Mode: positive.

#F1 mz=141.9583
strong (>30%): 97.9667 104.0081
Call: Likely inorganic or metal-containing ion. This scan alone may not settle the call. It comes off at 0.2 min. Collision energy 15.

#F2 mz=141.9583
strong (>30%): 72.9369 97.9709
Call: Likely inorganic or metal-containing ion. This scan alone may not settle the call. It comes off at 0.2 min. Collision energy 15.

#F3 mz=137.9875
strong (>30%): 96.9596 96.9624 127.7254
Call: Likely inorganic or metal-containing ion. This scan alone may not settle the call. It comes off at 0.2 min. Collision energy 15.

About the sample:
Acquired on: Waters SYNAPT G2-S
